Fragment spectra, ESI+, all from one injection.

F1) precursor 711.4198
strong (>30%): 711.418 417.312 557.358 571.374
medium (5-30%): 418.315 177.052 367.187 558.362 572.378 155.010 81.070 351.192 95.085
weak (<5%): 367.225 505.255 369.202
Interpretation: Low-mass fragments fit 95.085 C7H11+, 81.070 C6H9+. Elutes at 7.9 min.

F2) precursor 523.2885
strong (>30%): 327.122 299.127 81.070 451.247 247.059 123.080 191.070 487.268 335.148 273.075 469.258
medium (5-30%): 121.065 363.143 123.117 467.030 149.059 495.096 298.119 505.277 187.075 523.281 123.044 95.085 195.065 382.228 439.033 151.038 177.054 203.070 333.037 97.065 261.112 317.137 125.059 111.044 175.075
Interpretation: Ion formula probably C28H43O9+. Elutes at 4.2 min.
Peaks:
  m/z 81.070 C6H9+
  m/z 95.085 C7H11+
  m/z 97.065 C6H9O+
  m/z 111.044 C6H7O2+
  m/z 121.065 C8H9O+
  m/z 123.044 C7H7O2+
  m/z 123.080 C8H11O+
  m/z 123.117 C9H15+
  m/z 125.059 C7H9O2+
  m/z 149.059 C9H9O2+
  m/z 151.038 C8H7O3+
  m/z 175.075 C11H11O2+
  m/z 177.054 C10H9O3+
  m/z 187.075 C12H11O2+
  m/z 191.070 C11H11O3+
  m/z 195.065 C10H11O4+
  m/z 203.070 C12H11O3+
  m/z 247.059 C13H11O5+
  m/z 261.112 C15H17O4+
  m/z 273.075 C15H13O5+
  m/z 317.137 C18H21O5+
  m/z 335.148 C18H23O6+
  m/z 363.143 C19H23O7+
  m/z 451.247 C28H35O5+ (H8O4 lost)
  m/z 469.258 C28H37O6+ (3 H2O lost)
  m/z 487.268 C28H39O7+ (2 H2O lost)

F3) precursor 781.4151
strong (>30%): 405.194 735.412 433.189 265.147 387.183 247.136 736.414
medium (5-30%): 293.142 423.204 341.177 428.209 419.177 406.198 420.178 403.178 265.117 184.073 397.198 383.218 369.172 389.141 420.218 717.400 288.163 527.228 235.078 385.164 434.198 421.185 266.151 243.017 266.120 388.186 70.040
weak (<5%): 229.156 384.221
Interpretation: Precursor loses CH2O2 to 735.412. Low-mass fragments fit 70.040 C2H4N3+. Elutes at 5.6 min.

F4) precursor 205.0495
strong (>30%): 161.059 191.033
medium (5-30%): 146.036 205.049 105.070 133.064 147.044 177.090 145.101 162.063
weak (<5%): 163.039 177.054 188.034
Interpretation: Ion formula probably C11H9O4+. Elutes at 4.0 min.
Peaks:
  m/z 105.070 C8H9+ (C3O4 lost)
  m/z 133.064 C9H9O+ (C2O3 lost)
  m/z 146.036 C9H6O2+•
  m/z 147.044 C9H7O2+ (C2H2O2 lost)
  m/z 161.059 C10H9O2+ (CO2 lost)
  m/z 163.039 C9H7O3+ (C2H2O lost)
  m/z 177.054 C10H9O3+ (CO lost)
  m/z 191.033 C10H7O4+ (CH2 lost)
  m/z 205.049 precursor

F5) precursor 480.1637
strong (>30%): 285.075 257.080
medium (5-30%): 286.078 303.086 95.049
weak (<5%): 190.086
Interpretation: Low-mass fragments fit 95.049 C6H7O+. Tentative formulas, best first: C18H30N3O10S+, score 0.33. Elutes at 4.9 min.

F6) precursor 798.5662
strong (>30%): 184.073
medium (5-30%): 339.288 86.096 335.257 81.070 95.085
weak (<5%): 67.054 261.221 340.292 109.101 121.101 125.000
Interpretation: Low-mass fragments fit 95.085 C7H11+, 86.096 C5H12N+, 81.070 C6H9+. Elutes at 9.5 min.

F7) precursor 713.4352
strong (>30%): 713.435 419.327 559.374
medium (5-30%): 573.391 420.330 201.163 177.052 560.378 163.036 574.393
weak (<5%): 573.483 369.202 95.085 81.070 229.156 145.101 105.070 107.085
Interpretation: Low-mass fragments fit 145.101 C11H13+, 95.085 C7H11+, 81.070 C6H9+. Elutes at 9.0 min.

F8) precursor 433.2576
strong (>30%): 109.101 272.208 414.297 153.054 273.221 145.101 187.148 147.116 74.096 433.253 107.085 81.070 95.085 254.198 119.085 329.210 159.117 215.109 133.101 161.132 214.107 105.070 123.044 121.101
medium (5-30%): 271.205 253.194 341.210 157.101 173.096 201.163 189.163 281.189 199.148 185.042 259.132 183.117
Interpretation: Ion formula probably C25H37O6+. Elutes at 6.2 min.
Peaks:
  m/z 81.070 C6H9+
  m/z 95.085 C7H11+
  m/z 105.070 C8H9+
  m/z 107.085 C8H11+
  m/z 109.101 C8H13+
  m/z 119.085 C9H11+
  m/z 123.044 C7H7O2+
  m/z 133.101 C10H13+
  m/z 145.101 C11H13+
  m/z 147.116 C11H15+
  m/z 153.054 C8H9O3+
  m/z 157.101 C12H13+
  m/z 159.117 C12H15+
  m/z 161.132 C12H17+
  m/z 173.096 C12H13O+
  m/z 187.148 C14H19+
  m/z 189.163 C14H21+
  m/z 199.148 C15H19+
  m/z 201.163 C15H21+
  m/z 253.194 C19H25+
  m/z 259.132 C16H19O3+
  m/z 271.205 C19H27O+
  m/z 273.221 C19H29O+
  m/z 281.189 C20H25O+
  m/z 329.210 C21H29O3+
  m/z 341.210 C22H29O3+ (C3H8O3 lost)
  m/z 433.253 precursor

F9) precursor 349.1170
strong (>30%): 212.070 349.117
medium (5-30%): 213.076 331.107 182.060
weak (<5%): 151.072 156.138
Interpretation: Likely formula C20H16N2O4 ([M+H]+, ion C20H17N2O4+). Elutes at 3.3 min.
Peaks:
  m/z 182.060 C12H8NO+
  m/z 212.070 C13H10NO2+
  m/z 331.107 C20H15N2O3+ (H2O lost)
  m/z 349.117 precursor

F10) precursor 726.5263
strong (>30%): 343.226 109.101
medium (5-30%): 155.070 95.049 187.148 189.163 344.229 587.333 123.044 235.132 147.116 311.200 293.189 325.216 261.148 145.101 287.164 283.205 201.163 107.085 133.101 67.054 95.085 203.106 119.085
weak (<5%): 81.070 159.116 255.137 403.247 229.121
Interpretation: Low-mass fragments fit 155.070 C8H11O3+, 147.116 C11H15+, 145.101 C11H13+, 133.101 C10H13+, 123.044 C7H7O2+, 119.085 C9H11+, 109.101 C8H13+, 107.085 C8H11+, 95.085 C7H11+, 95.049 C6H7O+, 67.054 C5H7+. Elutes at 6.7 min.

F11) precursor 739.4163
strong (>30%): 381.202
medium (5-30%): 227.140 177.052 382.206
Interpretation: Ion formula probably C44H60NaO8+. Elutes at 6.1 min.
Peaks:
  m/z 177.052 C8H10NaO3+
  m/z 227.140 C14H20NaO+
  m/z 381.202 C22H30NaO4+

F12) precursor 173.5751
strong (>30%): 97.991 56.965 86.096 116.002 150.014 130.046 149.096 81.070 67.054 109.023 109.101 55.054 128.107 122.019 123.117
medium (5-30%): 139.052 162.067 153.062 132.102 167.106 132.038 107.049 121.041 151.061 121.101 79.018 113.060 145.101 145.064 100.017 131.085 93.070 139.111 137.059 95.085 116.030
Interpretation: No confident match or formula. Elutes at 3.1 min.

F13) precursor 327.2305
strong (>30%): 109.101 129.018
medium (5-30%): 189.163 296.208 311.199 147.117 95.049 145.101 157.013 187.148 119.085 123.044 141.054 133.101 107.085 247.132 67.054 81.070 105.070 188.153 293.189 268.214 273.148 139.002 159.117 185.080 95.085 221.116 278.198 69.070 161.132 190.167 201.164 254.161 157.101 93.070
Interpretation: Ion formula probably C22H31O2+. Elutes at 7.5 min.
Peaks:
  m/z 67.054 C5H7+
  m/z 69.070 C5H9+
  m/z 81.070 C6H9+
  m/z 93.070 C7H9+
  m/z 95.049 C6H7O+
  m/z 95.085 C7H11+
  m/z 105.070 C8H9+
  m/z 107.085 C8H11+
  m/z 109.101 C8H13+
  m/z 119.085 C9H11+
  m/z 123.044 C7H7O2+
  m/z 133.101 C10H13+
  m/z 145.101 C11H13+
  m/z 147.117 C11H15+
  m/z 157.101 C12H13+
  m/z 159.117 C12H15+
  m/z 161.132 C12H17+
  m/z 187.148 C14H19+
  m/z 189.163 C14H21+
  m/z 201.164 C15H21+
  m/z 293.189 C21H25O+ (CH6O lost)
  m/z 311.199 C21H27O2+ (CH4 lost)

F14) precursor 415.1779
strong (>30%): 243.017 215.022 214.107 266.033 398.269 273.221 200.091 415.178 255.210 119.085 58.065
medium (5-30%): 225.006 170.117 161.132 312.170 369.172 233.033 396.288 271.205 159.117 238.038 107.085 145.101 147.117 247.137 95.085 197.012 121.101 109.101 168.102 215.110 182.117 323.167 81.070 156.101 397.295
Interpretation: Precursor loses CH2O2 to 369.172. Low-mass fragments fit 170.117 C9H16NO2+, 168.102 C9H14NO2+, 161.132 C12H17+, 159.117 C12H15+, 156.101 C8H14NO2+, 147.117 C11H15+, 145.101 C11H13+, 119.085 C9H11+, 109.101 C8H13+, 107.085 C8H11+, 95.085 C7H11+, 81.070 C6H9+, 58.065 C3H8N+. Elutes at 7.0 min.

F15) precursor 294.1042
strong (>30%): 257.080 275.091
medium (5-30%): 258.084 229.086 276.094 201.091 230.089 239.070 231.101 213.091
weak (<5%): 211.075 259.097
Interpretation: Likely formula C15H16O6 ([M+H]+, ion C15H17O6+). The selected precursor is its M+1 isotope peak. Elutes at 12.3 min.

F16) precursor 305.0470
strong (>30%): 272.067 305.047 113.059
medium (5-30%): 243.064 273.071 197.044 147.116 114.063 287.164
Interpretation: Tentative formulas, best first: C15H13O5S+, score 0.90. If right, neutral C15H12O5S, [M+H]+. Assuming C15H13O5S+: fragments: 243.064 C14H11O4+, 197.044 C9H9O5+. Elutes at 5.2 min.

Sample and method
Organism: Alternaria
Mass spectrometer: Q Exactive
Study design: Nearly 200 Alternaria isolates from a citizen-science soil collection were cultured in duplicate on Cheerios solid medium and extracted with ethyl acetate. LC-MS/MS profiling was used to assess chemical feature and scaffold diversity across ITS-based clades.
Sample: time: 3 weeks; method: C18 reverse phase, positive ESI, Q Exactive; extract: ethyl acetate; material: fungal culture extract
Study: Chemical and Genetic Fungal Diversity
